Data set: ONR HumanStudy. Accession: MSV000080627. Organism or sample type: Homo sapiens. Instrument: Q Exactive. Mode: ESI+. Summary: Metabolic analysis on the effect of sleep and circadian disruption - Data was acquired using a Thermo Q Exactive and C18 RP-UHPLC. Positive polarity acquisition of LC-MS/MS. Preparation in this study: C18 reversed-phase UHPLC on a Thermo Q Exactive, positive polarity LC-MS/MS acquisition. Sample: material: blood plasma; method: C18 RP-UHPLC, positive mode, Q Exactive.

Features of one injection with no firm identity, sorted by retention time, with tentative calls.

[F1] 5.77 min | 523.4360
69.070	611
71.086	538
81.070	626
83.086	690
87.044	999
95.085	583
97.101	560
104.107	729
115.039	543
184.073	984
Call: Low-mass fragments fit 115.039 C5H7O3+, 104.107 C5H14NO+, 97.101 C7H13+, 95.085 C7H11+, 87.044 C4H7O2+, 83.086 C6H11+, 81.070 C6H9+, 71.086 C5H11+, 69.070 C5H9+. Often a marker: 104.107 (choline); isomers are possible.

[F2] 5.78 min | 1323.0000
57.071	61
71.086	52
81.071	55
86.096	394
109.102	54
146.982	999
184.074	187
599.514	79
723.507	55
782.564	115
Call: Low-mass fragments fit 86.096 C5H12N+, 81.071 C6H9+, 71.086 C5H11+, 57.071 C4H9+.

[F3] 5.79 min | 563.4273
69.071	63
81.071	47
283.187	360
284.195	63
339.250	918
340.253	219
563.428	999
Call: Tentative composition C32H60NaO6+.
Peaks:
  69.071 C5H9+
  81.071 C6H9+
  283.187 C14H28NaO4+
  339.250 C18H36NaO4+
  563.428 precursor

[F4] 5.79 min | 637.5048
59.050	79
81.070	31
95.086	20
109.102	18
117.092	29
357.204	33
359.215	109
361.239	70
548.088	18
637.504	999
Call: Low-mass fragments fit 117.092 C6H13O2+, 109.102 C8H13+, 95.086 C7H11+, 81.070 C6H9+, 59.050 C3H7O+.

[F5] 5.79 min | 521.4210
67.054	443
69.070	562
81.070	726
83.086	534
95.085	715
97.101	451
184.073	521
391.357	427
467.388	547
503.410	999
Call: Losses from the precursor: H2O to 503.410, 3 H2O to 467.388. Low-mass fragments fit 97.101 C7H13+, 95.085 C7H11+, 83.086 C6H11+, 81.070 C6H9+, 69.070 C5H9+, 67.054 C5H7+.

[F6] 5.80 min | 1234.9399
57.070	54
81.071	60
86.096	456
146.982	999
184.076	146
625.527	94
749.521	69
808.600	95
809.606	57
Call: Low-mass fragments fit 86.096 C5H12N+, 81.071 C6H9+, 57.070 C4H9+.

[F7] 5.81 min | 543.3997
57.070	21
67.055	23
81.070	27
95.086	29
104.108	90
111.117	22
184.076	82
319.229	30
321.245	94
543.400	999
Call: Low-mass fragments fit 111.117 C8H15+, 104.108 C5H14NO+, 95.086 C7H11+, 81.070 C6H9+, 67.055 C5H7+, 57.070 C4H9+. Often a marker: 104.108 (choline); isomers are possible.

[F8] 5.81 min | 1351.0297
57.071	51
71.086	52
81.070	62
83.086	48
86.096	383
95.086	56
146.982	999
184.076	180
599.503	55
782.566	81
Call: Low-mass fragments fit 95.086 C7H11+, 86.096 C5H12N+, 81.070 C6H9+, 71.086 C5H11+, 57.071 C4H9+.

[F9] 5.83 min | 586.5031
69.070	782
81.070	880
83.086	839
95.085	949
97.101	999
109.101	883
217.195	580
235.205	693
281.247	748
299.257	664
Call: Tentative composition C34H68NO6+.
Peaks:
  69.070 C5H9+
  81.070 C6H9+
  83.086 C6H11+
  95.085 C7H11+
  97.101 C7H13+
  109.101 C8H13+
  217.195 C16H25+
  235.205 C16H27O+
  281.247 C18H33O2+
  299.257 C18H35O3+

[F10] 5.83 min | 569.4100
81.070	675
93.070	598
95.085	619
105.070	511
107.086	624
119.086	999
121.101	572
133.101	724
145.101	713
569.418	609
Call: Low-mass fragments fit 145.101 C11H13+, 133.101 C10H13+, 121.101 C9H13+, 119.086 C9H11+, 107.086 C8H11+, 105.070 C8H9+, 95.085 C7H11+, 93.070 C7H9+, 81.070 C6H9+. Formula candidates: C38H53N2O2+, score 0.13.

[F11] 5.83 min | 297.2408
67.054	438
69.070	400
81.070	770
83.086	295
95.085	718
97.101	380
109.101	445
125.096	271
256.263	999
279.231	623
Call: Ion formula C18H33O3+; adduct and structure open.
Peaks:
  67.054 C5H7+
  69.070 C5H9+
  81.070 C6H9+
  83.086 C6H11+
  95.085 C7H11+
  97.101 C7H13+
  109.101 C8H13+
  125.096 C8H13O+
  279.231 C18H31O2+

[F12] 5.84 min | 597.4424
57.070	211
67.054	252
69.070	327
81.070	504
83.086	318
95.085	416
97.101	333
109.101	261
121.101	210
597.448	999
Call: Low-mass fragments fit 121.101 C9H13+, 109.101 C8H13+, 97.101 C7H13+, 95.085 C7H11+, 83.086 C6H11+, 81.070 C6H9+, 69.070 C5H9+, 67.054 C5H7+, 57.070 C4H9+.

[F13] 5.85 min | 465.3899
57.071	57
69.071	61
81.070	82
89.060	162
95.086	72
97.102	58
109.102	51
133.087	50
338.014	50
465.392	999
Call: Ion C27H54NaO4+, likely [M+Na]+ of C27H54O4; structure open. Likely class: Fatty Acyls. This ion alone may not settle the call.
Peaks:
  57.071 C4H9+
  69.071 C5H9+
  81.070 C6H9+
  95.086 C7H11+
  97.102 C7H13+
  465.392 precursor

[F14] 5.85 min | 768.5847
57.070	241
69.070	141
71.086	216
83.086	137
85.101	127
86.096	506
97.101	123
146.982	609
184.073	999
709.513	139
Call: Tentative composition C42H84NNaO7P+. Likely class: Glycerophospholipids.
Peaks:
  57.070 C4H9+
  69.070 C5H9+
  71.086 C5H11+
  83.086 C6H11+
  85.101 C6H13+
  86.096 C5H12N+
  97.101 C7H13+
  146.982 C2H5NaO4P+
  709.513 C39H75NaO7P+

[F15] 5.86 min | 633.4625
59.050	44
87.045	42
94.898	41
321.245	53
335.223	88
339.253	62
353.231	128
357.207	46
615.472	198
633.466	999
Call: Low-mass fragments fit 87.045 C4H7O2+, 59.050 C3H7O+.

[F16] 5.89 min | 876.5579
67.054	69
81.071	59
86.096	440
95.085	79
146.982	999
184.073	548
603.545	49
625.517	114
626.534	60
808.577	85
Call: Low-mass fragments fit 95.085 C7H11+, 86.096 C5H12N+, 81.071 C6H9+, 67.054 C5H7+.

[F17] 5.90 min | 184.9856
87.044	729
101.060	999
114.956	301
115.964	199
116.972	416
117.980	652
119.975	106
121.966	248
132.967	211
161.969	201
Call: Likely inorganic or metal-containing ion.

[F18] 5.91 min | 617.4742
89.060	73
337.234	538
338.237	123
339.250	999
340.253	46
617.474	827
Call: Tentative composition C36H66NaO6+.
Peaks:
  337.234 C18H34NaO4+
  339.250 C18H36NaO4+
  617.474 precursor

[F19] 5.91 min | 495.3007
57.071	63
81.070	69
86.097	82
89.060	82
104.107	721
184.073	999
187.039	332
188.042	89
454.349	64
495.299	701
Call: Low-mass fragments fit 104.107 C5H14NO+, 89.060 C4H9O2+, 86.097 C5H12N+, 81.070 C6H9+, 57.071 C4H9+. Often a marker: 104.107 (choline); isomers are possible.

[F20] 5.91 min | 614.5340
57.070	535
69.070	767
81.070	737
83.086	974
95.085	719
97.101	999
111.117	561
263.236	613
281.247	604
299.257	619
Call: Tentative composition C36H72NO6+.
Peaks:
  57.070 C4H9+
  69.070 C5H9+
  81.070 C6H9+
  83.086 C6H11+
  95.085 C7H11+
  97.101 C7H13+
  111.117 C8H15+
  263.236 C18H31O+
  281.247 C18H33O2+
  299.257 C18H35O3+

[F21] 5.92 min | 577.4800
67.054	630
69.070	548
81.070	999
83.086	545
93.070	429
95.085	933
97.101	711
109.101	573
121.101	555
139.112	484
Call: Tentative composition C36H65O5+.
Peaks:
  67.054 C5H7+
  69.070 C5H9+
  81.070 C6H9+
  83.086 C6H11+
  93.070 C7H9+
  95.085 C7H11+
  97.101 C7H13+
  109.101 C8H13+
  121.101 C9H13+
  139.112 C9H15O+

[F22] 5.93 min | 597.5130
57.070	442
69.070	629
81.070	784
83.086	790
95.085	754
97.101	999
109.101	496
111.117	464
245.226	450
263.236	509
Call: Low-mass fragments fit 111.117 C8H15+, 109.101 C8H13+, 97.101 C7H13+, 95.085 C7H11+, 83.086 C6H11+, 81.070 C6H9+, 69.070 C5H9+, 57.070 C4H9+.

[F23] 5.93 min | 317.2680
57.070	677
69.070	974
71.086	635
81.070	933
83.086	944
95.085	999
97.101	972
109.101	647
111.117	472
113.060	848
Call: Likely 9,10-Dihydroxystearic acid, CCCCCCCCC(O)C(O)CCCCCCCC(=O)O or a close isomer (C18H36O4, [M+H]+).
Peaks:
  57.070 C4H9+
  69.070 C5H9+
  71.086 C5H11+
  81.070 C6H9+
  83.086 C6H11+
  95.085 C7H11+
  97.101 C7H13+
  109.101 C8H13+
  111.117 C8H15+
  113.060 C6H9O2+

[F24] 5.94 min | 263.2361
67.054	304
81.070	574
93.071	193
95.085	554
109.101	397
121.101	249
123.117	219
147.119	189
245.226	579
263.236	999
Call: Ion formula C18H31O+; adduct and structure open.
Peaks:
  67.054 C5H7+
  81.070 C6H9+
  93.071 C7H9+
  95.085 C7H11+
  109.101 C8H13+
  121.101 C9H13+
  123.117 C9H15+
  245.226 C18H29+
  263.236 precursor

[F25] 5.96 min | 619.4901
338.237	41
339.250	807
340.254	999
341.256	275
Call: Ion formula C36H68NaO6+; adduct and structure open. This ion alone may not settle the call. Much of the strong signal is not assigned to this ion.

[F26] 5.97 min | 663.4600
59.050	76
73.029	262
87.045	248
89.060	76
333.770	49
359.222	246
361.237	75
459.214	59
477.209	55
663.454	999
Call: Low-mass fragments fit 89.060 C4H9O2+, 87.045 C4H7O2+, 73.029 C3H5O2+, 59.050 C3H7O+. Often a marker: 89.060 (polyethylene glycol unit); isomers are possible. Formula candidates: C42H63O6+, score 0.12.

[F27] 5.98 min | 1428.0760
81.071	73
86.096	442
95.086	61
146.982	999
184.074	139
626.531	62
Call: Low-mass fragments fit 95.086 C7H11+, 86.096 C5H12N+, 81.071 C6H9+.

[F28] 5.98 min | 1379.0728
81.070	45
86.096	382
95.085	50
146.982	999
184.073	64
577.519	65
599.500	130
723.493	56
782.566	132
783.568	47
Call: Low-mass fragments fit 95.085 C7H11+, 86.096 C5H12N+.

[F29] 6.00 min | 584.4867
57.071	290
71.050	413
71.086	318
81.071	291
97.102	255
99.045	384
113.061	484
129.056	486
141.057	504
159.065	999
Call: Low-mass fragments fit 99.045 C5H7O2+, 97.102 C7H13+, 81.071 C6H9+, 71.086 C5H11+, 71.050 C4H7O+, 57.071 C4H9+.

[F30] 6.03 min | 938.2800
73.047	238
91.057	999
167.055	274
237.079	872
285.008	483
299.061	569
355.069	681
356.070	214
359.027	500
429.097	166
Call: Likely siloxane background ion.
